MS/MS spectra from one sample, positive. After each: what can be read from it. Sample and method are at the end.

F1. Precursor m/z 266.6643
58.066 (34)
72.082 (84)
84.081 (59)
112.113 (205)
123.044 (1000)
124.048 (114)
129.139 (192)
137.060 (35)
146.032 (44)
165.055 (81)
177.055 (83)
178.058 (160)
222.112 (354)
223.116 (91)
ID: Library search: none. Formula: undetermined. Elutes at 55 s.

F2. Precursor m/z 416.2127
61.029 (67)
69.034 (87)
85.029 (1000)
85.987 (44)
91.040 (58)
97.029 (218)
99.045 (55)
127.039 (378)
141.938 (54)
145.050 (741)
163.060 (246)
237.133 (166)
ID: Tentatively CCCCOC1OC(CO)C(OC2OC(CO)C(O)C(O)C2O)C(O)C1O or a related isomer (C16H30O11, [M+NH4]+). Elutes at 44 s.
Structure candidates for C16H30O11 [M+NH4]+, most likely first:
  CCCCOC1OC(CO)C(OC2OC(CO)C(O)C(O)C2O)C(O)C1O: 0.34
  something else: 0.66
Peak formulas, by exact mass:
  163.060 = C6H11O5+
  145.050 = C6H9O4+
  127.039 = C6H7O3+
  99.045 = C5H7O2+
  97.029 = C5H5O2+
  91.040 = C3H7O3+
  85.029 = C4H5O2+
  69.034 = C4H5O+
  61.029 = C2H5O2+

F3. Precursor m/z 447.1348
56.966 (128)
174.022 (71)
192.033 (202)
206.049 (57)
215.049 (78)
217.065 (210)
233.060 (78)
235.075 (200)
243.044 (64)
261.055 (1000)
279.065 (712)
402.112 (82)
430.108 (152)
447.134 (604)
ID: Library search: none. Tentative formulas, best first: C20H23N4O6S+ 0.23. Elutes at 46 s.

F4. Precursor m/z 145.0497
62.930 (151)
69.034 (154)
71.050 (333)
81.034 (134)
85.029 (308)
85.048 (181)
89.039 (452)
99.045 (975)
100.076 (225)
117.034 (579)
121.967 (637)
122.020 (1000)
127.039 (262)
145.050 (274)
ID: The ion is C6H9O4+. This scan alone may not settle the call. Some main peaks are unassigned, so the spectrum may be mixed. Elutes at 51 s.

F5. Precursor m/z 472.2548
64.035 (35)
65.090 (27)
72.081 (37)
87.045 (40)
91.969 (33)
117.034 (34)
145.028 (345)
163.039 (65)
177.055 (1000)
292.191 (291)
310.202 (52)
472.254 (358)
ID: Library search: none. Tentative formulas, best first: C23H38NO9+ 0.82. If C23H38NO9+: fragment formulas: 310.202 C17H28NO4+, 292.191 C17H26NO3+, 177.055 C10H9O3+, 163.039 C9H7O3+, 145.028 C9H5O2+, 87.045 C4H7O2+. Neutral losses: C6H12O6 to 292.191. Elutes at 42 s.

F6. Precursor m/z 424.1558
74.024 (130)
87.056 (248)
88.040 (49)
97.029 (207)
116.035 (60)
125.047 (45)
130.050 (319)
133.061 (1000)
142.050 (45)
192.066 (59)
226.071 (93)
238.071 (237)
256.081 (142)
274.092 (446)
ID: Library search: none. Formula: undetermined. By mass alone: 130.050 C5H8NO3+, 116.035 C4H6NO3+, 97.029 C5H5O2+, 87.056 C3H7N2O+, 74.024 C2H4NO2+. Elutes at 19 s.

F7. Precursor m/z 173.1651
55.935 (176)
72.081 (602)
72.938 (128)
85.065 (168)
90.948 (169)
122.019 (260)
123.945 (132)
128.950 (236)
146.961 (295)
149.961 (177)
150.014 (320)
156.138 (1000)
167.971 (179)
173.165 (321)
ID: Ion C9H21N2O+, likely [M+H]+ of C9H20N2O; structure open. Elutes at 39 s.

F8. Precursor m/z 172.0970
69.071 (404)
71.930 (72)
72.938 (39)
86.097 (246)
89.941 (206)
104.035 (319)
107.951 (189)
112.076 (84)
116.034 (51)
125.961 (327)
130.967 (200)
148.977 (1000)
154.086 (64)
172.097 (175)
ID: The ion is C8H14NO3+. May be an in-source fragment. Some main peaks are unassigned, so the spectrum may be mixed. Elutes at 70 s.

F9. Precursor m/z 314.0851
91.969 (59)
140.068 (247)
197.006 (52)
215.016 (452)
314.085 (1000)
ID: Ion C11H17NNaO8+, likely [M+Na]+ of C11H17NO8; structure open. Class: Carboxylic acids and derivatives. This scan alone may not settle the call. Elutes at 43 s.
Structure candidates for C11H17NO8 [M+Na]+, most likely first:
  CC(C)C(N)C(=O)OC(CC(=O)O)(CC(=O)O)C(=O)O: 0.20
  CC(C)C(NC(=O)C(O)(CC(=O)O)CC(=O)O)C(=O)O (in silico): 0.05
  something else: 0.75
Peak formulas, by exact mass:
  314.085 = C11H17NNaO8+ (precursor)
  215.016 = C6H8NaO7+ loss of C5H9NO
  197.006 = C6H6NaO6+ loss of C5H11NO2
  140.068 = C5H11NNaO2+ loss of C6H6O6

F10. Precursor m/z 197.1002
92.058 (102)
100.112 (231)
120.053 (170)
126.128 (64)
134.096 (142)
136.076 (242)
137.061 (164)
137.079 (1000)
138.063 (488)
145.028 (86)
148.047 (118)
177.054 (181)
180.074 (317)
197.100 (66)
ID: The ion is C10H14NO3+. What was isolated is the M+1 isotope of that ion. Elutes at 37 s.

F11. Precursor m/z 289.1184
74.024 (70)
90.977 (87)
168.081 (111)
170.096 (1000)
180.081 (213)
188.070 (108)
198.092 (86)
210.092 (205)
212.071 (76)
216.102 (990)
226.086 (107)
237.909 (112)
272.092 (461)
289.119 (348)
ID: Tentatively O=C(O)CCC1NC(C(=O)O)Cc2c1[nH]c1ccccc21 (C15H16N2O4, [M+H]+). Class: Harmala alkaloids. Elutes at 69 s.
Structure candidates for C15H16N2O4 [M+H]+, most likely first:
  O=C(O)CCC1NC(C(=O)O)Cc2c1[nH]c1ccccc21: 0.58
  O=C(O)CCC1(C(=O)O)NCCc2c1[nH]c1ccccc21: 0.04
  something else: 0.38
Peak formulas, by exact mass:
  289.119 = C15H17N2O4+ (precursor)
  272.092 = C15H14NO4+ loss of NH3
  226.086 = C14H12NO2+ loss of CH5NO2
  216.102 = C13H14NO2+ loss of C2H3NO2
  212.071 = C13H10NO2+ loss of C2H7NO2
  210.092 = C14H12NO+ loss of CH5NO3
  198.092 = C13H12NO+ loss of C2H5NO3
  188.070 = C11H10NO2+ loss of C4H7NO2
  180.081 = C13H10N+ loss of C2H7NO4
  170.096 = C12H12N+ loss of C3H5NO4
  168.081 = C12H10N+ loss of C3H7NO4
  74.024 = C2H4NO2+

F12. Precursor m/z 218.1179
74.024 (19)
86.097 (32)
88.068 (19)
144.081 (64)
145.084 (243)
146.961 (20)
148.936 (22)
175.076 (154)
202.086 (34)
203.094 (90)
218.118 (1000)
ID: The ion is C13H16NO2+. Elutes at 58 s.
Peak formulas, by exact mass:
  218.118 = C13H16NO2+ (precursor)
  203.094 = C12H13NO2+•
  202.086 = C12H12NO2+ loss of CH4
  175.076 = C11H11O2+ loss of C2H5N
  144.081 = C10H10N+ loss of C3H6O2
  86.097 = C5H12N+ loss of C8H4O2
  74.024 = C2H4NO2+ loss of C11H12

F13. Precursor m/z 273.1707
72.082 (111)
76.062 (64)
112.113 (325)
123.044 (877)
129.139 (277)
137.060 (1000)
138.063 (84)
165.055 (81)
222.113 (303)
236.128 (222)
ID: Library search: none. Formula: undetermined. By mass alone: 112.113 C7H14N+, 72.082 C4H10N+. Elutes at 57 s.

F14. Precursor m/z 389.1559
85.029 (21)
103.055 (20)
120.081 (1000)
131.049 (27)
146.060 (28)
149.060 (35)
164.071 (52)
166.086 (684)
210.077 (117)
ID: Tentatively O=C(NC(Cc1ccccc1)C(=O)O)OC1OC(CO)C(O)C(O)C1O or a related isomer (C16H21NO9, [M+NH4]+). Elutes at 71 s.
Structure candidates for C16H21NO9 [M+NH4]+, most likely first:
  O=C(NC(Cc1ccccc1)C(=O)O)OC1OC(CO)C(O)C(O)C1O: 0.61
  something else: 0.39
Peak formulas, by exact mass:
  210.077 = C10H12NO4+ loss of C6H13NO5
  166.086 = C9H12NO2+
  164.071 = C9H10NO2+
  120.081 = C8H10N+

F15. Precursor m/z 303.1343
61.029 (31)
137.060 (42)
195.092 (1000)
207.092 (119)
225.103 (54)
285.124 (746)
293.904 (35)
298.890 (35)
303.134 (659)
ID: Tentatively Aspergillspin B, OCC(O)C(O)CC(O)c1nccc2c1[nH]c1ccccc12 (C16H18N2O4, [M+H]+). Elutes at 59 s.
Structure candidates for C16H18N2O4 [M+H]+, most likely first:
  Aspergillspin B, OCC(O)C(O)CC(O)c1nccc2c1[nH]c1ccccc12: 0.54
  something else: 0.46
Peak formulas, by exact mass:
  303.134 = C16H19N2O4+ (precursor)
  285.124 = C16H17N2O3+ loss of H2O
  225.103 = C14H13N2O+ loss of C2H6O3
  207.092 = C14H11N2+ loss of C2H8O4
  195.092 = C13H11N2+ loss of C3H8O4
  137.060 = C8H9O2+ loss of C8H10N2O2

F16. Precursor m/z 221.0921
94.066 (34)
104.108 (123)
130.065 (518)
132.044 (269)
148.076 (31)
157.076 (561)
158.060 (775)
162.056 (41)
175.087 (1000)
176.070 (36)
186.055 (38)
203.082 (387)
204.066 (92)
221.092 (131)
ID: Tentatively Oxindolylalanine, NC(CC1C(=O)Nc2ccccc21)C(=O)O (C11H12N2O3, [M+H]+). Elutes at 25 s.
Structure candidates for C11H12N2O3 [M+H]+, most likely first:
  Oxindolylalanine, NC(CC1C(=O)Nc2ccccc21)C(=O)O: 0.63
  O=C(O)C1CC2c3ccccc3NOC2N1: 0.04
  2-(3-amino-2-oxo-3,4-dihydro-1H-quinolin-4-yl)acetic acid, NC1C(=O)Nc2ccccc2C1CC(=O)O: 0.04
  O=C(O)C1CC2(O)c3ccccc3NC2N1: 0.03
  something else: 0.26
Peak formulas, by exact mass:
  221.092 = C11H13N2O3+ (precursor)
  204.066 = C11H10NO3+ loss of NH3
  203.082 = C11H11N2O2+ loss of H2O
  175.087 = C10H11N2O+ loss of CH2O2
  162.056 = C9H8NO2+ loss of C2H5NO
  158.060 = C10H8NO+ loss of CH5NO2
  157.076 = C10H9N2+ loss of CH2O2 + H2O
  132.044 = C8H6NO+ loss of C3H7NO2
  130.065 = C9H8N+ loss of C2H5NO3

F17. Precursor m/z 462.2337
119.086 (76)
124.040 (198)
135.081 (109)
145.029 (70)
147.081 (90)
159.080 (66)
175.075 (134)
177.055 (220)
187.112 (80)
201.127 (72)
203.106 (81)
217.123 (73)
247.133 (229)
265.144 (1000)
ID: Tentatively dihydrophaseic acid 4-O-glucoside, CC(C=CC1(O)C2(C)COC1(C)CC(OC1OC(CO)C(O)C(O)C1O)C2)=CC(=O)O or a related isomer (C21H32O10, [M+NH4]+). Class: Prenol lipids. Elutes at 50 s.
Structure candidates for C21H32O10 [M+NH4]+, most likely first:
  dihydrophaseic acid 4-O-glucoside, CC(C=CC1(O)C2(C)COC1(C)CC(OC1OC(CO)C(O)C(O)C1O)C2)=CC(=O)O: 0.58
  CC1C2(OC3OC(CO)C(O)C(O)C3O)CC34CC(=O)OC3(CC(O)C4C)C1(C)CO2: 0.14
  something else: 0.28
Peak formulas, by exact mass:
  265.144 = C15H21O4+ loss of C6H15NO6
  247.133 = C15H19O3+
  217.123 = C14H17O2+
  201.127 = C14H17O+
  187.112 = C13H15O+
  177.055 = C10H9O3+
  175.075 = C11H11O2+
  159.080 = C11H11O+
  147.081 = C10H11O+
  145.029 = C9H5O2+
  135.081 = C9H11O+
  119.086 = C9H11+

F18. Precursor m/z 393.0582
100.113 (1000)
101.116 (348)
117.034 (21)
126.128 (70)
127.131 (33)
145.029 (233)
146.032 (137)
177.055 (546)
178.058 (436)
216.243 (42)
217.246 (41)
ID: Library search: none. Formula: undetermined. By mass alone: 126.128 C8H16N+, 100.113 C6H14N+. Elutes at 42 s.

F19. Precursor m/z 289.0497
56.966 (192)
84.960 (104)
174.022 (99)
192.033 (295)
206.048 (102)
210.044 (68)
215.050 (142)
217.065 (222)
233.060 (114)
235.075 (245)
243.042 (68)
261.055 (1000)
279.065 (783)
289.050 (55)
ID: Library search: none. Formula: undetermined. Neutral losses: CO to 261.055, C2H2O3 to 215.050. Elutes at 44 s.

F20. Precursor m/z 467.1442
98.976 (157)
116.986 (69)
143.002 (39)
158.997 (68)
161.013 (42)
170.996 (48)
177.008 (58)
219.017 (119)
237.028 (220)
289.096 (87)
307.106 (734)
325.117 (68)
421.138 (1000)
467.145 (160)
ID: Reads as metal adduct ion. Elutes at 70 s.

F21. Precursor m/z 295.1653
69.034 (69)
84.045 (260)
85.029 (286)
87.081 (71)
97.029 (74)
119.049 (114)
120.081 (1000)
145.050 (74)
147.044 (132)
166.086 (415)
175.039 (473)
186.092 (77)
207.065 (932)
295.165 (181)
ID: [M+H]+ of C15H22N2O4, probably Sinapoylputrescine, COc1cc(C=CC(=O)NCCCCN)cc(OC)c1O. Elutes at 55 s.
Structure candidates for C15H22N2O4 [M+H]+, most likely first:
  Sinapoylputrescine, COc1cc(C=CC(=O)NCCCCN)cc(OC)c1O: 0.73
  something else: 0.27
Peak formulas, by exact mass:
  295.165 = C15H23N2O4+ (precursor)
  207.065 = C11H11O4+ (piece *C(=O)C=Cc1cc(OC)c(O)c(OC)c1)
  186.092 = C12H12NO+ loss of C3H11NO3
  166.086 = C9H12NO2+ loss of C6H11NO2
  147.044 = C9H7O2+ coumaroyl acylium
  145.050 = C6H9O4+ loss of C9H14N2
  120.081 = C8H10N+ loss of C7H13NO4
  119.049 = C8H7O+ loss of C7H16N2O3
  97.029 = C5H5O2+ loss of C10H18N2O2
  87.081 = C5H11O+
  85.029 = C4H5O2+
  84.045 = C4H6NO+
  69.034 = C4H5O+

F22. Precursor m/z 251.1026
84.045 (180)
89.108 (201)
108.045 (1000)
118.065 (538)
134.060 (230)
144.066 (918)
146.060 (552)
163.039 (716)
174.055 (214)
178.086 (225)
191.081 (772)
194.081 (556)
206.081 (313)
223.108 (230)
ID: Tentative composition C12H15N2O4+. Elutes at 48 s.
Peak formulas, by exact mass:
  223.108 = C11H15N2O3+ loss of CO
  206.081 = C11H12NO3+ loss of CH3NO
  194.081 = C10H12NO3+ loss of C2H3NO
  191.081 = C10H11N2O2+ loss of C2H4O2
  178.086 = C10H12NO2+ loss of C2H3NO2
  174.055 = C10H8NO2+ loss of C2H7NO2
  163.039 = C9H7O3+ loss of C3H8N2O
  146.060 = C9H8NO+ loss of C3H7NO3
  144.066 = C6H10NO3+ loss of C6H5NO
  134.060 = C8H8NO+ loss of C4H7NO3
  118.065 = C8H8N+ loss of C4H7NO4
  108.045 = C6H6NO+ loss of C6H9NO3
  84.045 = C4H6NO+ loss of C8H9NO3

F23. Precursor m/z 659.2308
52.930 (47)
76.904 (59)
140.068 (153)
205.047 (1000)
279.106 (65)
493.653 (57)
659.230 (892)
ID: Tentative composition C31H40NaO14+. Elutes at 67 s.
Peak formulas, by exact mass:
  659.230 = C31H40NaO14+ (precursor)
  279.106 = C9H20NaO8+
  205.047 = C9H10NaO4+

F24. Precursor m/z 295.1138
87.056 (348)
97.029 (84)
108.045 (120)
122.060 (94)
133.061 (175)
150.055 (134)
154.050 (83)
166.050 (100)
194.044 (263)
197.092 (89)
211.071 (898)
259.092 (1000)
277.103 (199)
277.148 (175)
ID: Ion C10H19N2O8+, likely [M+H]+ of C10H18N2O8; structure open. Class: Carboxylic acids and derivatives. Elutes at 17 s.
Structure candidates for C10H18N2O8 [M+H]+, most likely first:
  Fructose-asparagine, NC(=O)CC(NCC(=O)C(O)C(O)C(O)CO)C(=O)O: 0.31
  NC(=O)CC(NCC1(O)OCC(O)C(O)C1O)C(=O)O: 0.04
  NC(=O)CC(NC(C=O)C(O)C(O)C(O)CO)C(=O)O (in silico): 0.04
  something else: 0.61
Peak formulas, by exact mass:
  211.071 = C9H11N2O4+ loss of CH8O4
  197.092 = C9H13N2O3+ loss of CH6O5
  194.044 = C9H8NO4+ loss of CH11NO4
  166.050 = C8H8NO3+ loss of C2H11NO5
  154.050 = C7H8NO3+ loss of C3H11NO5
  150.055 = C8H8NO2+ loss of C2H11NO6
  133.061 = C4H9N2O3+ loss of C6H10O5
  122.060 = C7H8NO+ loss of C3H11NO7
  108.045 = C6H6NO+ loss of C4H13NO7
  97.029 = C5H5O2+ loss of C5H14N2O6
  87.056 = C3H7N2O+

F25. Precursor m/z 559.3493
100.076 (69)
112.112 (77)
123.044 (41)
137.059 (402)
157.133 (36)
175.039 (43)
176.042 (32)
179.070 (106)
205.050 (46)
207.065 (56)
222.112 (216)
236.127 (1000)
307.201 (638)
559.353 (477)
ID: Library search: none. Formula: undetermined. By mass alone: 112.112 C7H14N+, 100.076 C5H10NO+. Elutes at 66 s.

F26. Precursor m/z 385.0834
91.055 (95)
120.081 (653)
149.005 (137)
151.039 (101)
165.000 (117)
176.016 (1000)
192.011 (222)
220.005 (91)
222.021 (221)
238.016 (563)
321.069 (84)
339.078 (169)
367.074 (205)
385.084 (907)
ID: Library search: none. Formula: undetermined. Neutral losses: H2O to 367.074, CH2O2 to 339.078. By mass alone: 120.081 C8H10N+, 91.055 C7H7+. Elutes at 34 s.

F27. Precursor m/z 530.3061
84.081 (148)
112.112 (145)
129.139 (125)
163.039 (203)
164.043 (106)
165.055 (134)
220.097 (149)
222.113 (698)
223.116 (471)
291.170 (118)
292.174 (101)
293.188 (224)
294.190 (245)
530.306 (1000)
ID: Ion C28H41N4O6+, likely [M+H]+ of C28H40N4O6; structure open. Class: Phenols. What was isolated is the M+1 isotope of that ion. Elutes at 47 s.

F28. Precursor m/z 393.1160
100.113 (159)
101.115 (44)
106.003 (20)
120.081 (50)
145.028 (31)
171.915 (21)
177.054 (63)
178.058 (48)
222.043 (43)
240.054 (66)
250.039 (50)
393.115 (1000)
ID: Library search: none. Formula: undetermined. By mass alone: 120.081 C8H10N+, 100.113 C6H14N+. Elutes at 34 s.

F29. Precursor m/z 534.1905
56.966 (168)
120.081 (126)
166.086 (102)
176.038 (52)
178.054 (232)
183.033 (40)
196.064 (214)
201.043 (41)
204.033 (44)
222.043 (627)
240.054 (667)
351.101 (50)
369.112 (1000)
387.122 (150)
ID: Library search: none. Tentative formulas, best first: C25H32N3O8S+ 0.22. By mass alone: 120.081 C8H10N+. Elutes at 33 s.

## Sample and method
Species: Solanum tuberosum
Instrument: Orbitrap
Study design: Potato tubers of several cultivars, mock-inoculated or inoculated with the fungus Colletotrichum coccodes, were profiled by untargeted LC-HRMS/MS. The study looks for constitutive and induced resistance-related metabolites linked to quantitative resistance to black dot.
Sample: material: tuber skin (periderm); extract: methanol with 1% acetic acid
